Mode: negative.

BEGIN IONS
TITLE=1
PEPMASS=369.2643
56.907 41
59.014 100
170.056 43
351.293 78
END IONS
Tentative composition C21H37O5-. The spectrum may be mixed. RT = 3.9 min Collision energy 30.

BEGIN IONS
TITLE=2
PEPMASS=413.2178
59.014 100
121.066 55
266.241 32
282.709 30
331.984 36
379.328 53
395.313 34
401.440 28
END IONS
Tentative composition C21H33O8-. Another ion of the same compound would help confirm this. The spectrum may be mixed. RT = 4.0 min Collision energy 30.

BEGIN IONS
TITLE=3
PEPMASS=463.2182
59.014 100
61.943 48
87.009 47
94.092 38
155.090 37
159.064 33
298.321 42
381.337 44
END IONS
Ion formula C21H35O11-; adduct and structure open. Another ion of the same compound would help confirm this. Some main peaks are unassigned, so the spectrum may be mixed. RT = 4.3 min Collision energy 30.

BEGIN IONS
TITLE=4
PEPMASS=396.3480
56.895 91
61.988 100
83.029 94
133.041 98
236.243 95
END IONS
Tentative composition C24H46NO3-. The spectrum may be mixed. RT = 4.4 min Collision energy 30.

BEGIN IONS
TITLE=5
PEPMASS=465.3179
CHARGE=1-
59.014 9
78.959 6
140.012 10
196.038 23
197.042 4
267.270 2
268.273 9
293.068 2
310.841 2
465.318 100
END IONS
Ion formula C23H47NO6P-; adduct and structure open. Likely class: Glycerophospholipids. What was isolated is the M+1 isotope of that ion. Confidence 0.98. RT = 4.5 min Collision energy 30.

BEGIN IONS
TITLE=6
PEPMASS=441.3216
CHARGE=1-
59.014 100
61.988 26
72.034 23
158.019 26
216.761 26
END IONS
Tentative formulas, best first: C25H45O6-, score 0.21. The spectrum may be mixed. RT = 4.6 min Collision energy 30.

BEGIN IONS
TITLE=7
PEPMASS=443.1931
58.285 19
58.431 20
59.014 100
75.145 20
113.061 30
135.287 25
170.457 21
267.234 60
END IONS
Tentative composition C21H31O10-. Another ion of the same compound would help confirm this. The spectrum may be mixed. RT = 4.6 min Collision energy 30.

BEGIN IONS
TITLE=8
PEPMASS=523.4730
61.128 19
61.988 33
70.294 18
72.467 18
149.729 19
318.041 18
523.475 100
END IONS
Tentative composition C33H63O4-. This scan alone may not settle the call. Some main peaks are unassigned, so the spectrum may be mixed. RT = 4.7 min Collision energy 30.

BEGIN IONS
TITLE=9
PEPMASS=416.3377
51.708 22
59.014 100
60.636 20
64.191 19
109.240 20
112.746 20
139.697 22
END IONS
Tentative composition C23H46NO5-. This scan alone may not settle the call. Some main peaks are unassigned, so the spectrum may be mixed. The spectrum may be mixed. RT = 4.8 min Collision energy 30.

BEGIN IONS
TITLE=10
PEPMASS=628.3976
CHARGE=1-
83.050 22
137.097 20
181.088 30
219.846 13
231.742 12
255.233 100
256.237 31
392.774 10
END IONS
Unassigned. RT = 4.9 min Collision energy 30.

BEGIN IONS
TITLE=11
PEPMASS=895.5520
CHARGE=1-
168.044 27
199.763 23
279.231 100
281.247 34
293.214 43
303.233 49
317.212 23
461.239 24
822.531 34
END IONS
Tentative composition C48H81NO12P-. What was isolated is the M+1 isotope of that ion. RT = 5.1 min Collision energy 30.

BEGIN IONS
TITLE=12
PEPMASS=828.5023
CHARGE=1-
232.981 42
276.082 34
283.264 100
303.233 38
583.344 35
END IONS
Ion formula C43H75NO12P-; adduct and structure open. This scan alone may not settle the call. Confidence 0.93. RT = 5.3 min Collision energy 30.
Annotated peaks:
- 303.233: C20H31O2-
- 283.264: C18H35O2-

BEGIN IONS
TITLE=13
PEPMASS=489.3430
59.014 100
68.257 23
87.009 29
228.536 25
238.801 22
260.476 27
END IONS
Tentative composition C26H49O8-. Another ion of the same compound would help confirm this. Confidence 0.86. The spectrum may be mixed. RT = 5.3 min Collision energy 30.
Annotated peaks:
- 87.009: C3H3O3-
- 59.014: C2H3O2-

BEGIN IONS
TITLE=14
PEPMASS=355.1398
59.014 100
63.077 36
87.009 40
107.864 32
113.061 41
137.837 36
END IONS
Tentative composition C17H23O8-. Another ion of the same compound would help confirm this. Confidence 0.54. The spectrum may be mixed. RT = 5.4 min Collision energy 30.
Annotated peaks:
- 113.061: C6H9O2-
- 87.009: C3H3O3-
- 59.014: C2H3O2-

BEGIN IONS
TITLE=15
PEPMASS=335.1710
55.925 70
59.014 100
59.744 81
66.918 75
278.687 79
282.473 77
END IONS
Tentative composition C15H27O8-. Another ion of the same compound would help confirm this. Some main peaks are unassigned, so the spectrum may be mixed. RT = 5.4 min Collision energy 30.

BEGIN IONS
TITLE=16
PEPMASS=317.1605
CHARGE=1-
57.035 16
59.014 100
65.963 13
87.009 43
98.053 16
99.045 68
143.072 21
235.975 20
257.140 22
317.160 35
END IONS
Tentative composition C15H25O7-. Confidence 0.84. RT = 5.6 min Collision energy 30.
Annotated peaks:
- 317.160: C15H25O7- precursor
- 257.140: C13H21O5-
- 143.072: C7H11O3-
- 99.045: C5H7O2-
- 87.009: C3H3O3-
- 59.014: C2H3O2-
- 57.035: C3H5O-

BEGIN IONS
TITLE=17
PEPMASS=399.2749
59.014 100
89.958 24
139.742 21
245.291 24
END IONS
Ion formula C22H39O6-; adduct and structure open. Confidence 0.91. The spectrum may be mixed. RT = 5.6 min Collision energy 30.
Annotated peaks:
- 59.014: C2H3O2-

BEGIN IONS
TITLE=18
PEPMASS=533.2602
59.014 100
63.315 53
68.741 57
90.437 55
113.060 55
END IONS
Tentative composition C25H41O12-. Another ion of the same compound would help confirm this. The spectrum may be mixed. RT = 5.8 min Collision energy 30.

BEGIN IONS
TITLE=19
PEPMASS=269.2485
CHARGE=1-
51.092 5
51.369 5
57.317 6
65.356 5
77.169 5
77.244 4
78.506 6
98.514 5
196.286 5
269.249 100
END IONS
Ion formula C17H33O2-; adduct and structure open. This scan alone may not settle the call. The spectrum may be mixed. RT = 5.8 min Collision energy 30.

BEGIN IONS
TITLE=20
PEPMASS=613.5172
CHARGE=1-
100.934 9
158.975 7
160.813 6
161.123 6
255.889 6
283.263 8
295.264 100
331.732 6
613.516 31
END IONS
Tentative composition C38H70NaO4-. Another ion of the same compound would help confirm this. Confidence 0.89. RT = 5.9 min Collision energy 30.
Annotated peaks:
- 613.516: C38H70NaO4- precursor
- 295.264: C19H35O2-
- 283.263: C18H35O2-

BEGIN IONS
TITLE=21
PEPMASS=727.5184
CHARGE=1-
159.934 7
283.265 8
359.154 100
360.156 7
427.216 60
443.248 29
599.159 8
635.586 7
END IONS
Tentative formulas, best first: C41H75O8S-, score 0.09. RT = 6.0 min Collision energy 30.

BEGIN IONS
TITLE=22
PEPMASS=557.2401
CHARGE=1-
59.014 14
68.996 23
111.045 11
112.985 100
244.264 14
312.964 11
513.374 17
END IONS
Unknown. RT = 6.1 min Collision energy 30.

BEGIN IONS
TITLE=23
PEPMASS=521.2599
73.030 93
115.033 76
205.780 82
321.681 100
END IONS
Tentative composition C24H41O12-. Another ion of the same compound would help confirm this. RT = 6.1 min Collision energy 30.

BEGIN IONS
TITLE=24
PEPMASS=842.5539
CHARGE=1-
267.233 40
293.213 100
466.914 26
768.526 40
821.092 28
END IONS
Tentative composition C45H81NO11P-. Confidence 0.73. RT = 6.2 min Collision energy 30.
Annotated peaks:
- 293.213: C18H29O3-
- 267.233: C17H31O2-

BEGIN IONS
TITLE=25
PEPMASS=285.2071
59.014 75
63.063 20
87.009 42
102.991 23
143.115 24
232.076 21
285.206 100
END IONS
Tentative composition C16H29O4-. Confidence 0.67. The spectrum may be mixed. RT = 6.2 min Collision energy 30.
Annotated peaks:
- 285.206: C16H29O4- precursor
- 87.009: C3H3O3-
- 59.014: C2H3O2-

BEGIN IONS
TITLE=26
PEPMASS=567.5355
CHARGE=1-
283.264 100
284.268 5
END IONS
Ion formula C36H71O4-; adduct and structure open. Confidence 1.00. RT = 6.2 min Collision energy 30.
Annotated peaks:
- 283.264: C18H35O2-

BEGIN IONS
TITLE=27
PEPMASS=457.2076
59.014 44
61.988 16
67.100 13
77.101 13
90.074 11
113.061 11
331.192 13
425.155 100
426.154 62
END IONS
Unassigned. The spectrum may be mixed. RT = 6.3 min Collision energy 30.

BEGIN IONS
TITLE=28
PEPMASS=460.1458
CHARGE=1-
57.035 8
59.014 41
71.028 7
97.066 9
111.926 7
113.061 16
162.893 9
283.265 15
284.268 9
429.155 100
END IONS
Unknown. The spectrum may be mixed. RT = 6.3 min Collision energy 30.

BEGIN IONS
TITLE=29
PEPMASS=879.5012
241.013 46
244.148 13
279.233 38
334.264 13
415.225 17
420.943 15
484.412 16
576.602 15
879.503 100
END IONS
Tentatively the lipid PI 38:7 (C47H77O13P, [M-H]-). Confidence 0.69. RT = 6.4 min Collision energy 30.
Annotated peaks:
- 879.503: C47H76O13P- precursor
- 415.225: C21H36O6P-
- 279.233: C18H31O2-
- 241.013: C6H10O8P-

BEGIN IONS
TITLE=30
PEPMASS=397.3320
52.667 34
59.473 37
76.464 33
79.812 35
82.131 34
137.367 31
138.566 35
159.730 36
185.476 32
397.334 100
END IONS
Ion formula C24H45O4-; adduct and structure open. This scan alone may not settle the call. Some main peaks are unassigned, so the spectrum may be mixed. The spectrum may be mixed. RT = 6.7 min Collision energy 30.

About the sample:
Mass spectrometer: Thermo Orbitrap ID-X Tribrid
Run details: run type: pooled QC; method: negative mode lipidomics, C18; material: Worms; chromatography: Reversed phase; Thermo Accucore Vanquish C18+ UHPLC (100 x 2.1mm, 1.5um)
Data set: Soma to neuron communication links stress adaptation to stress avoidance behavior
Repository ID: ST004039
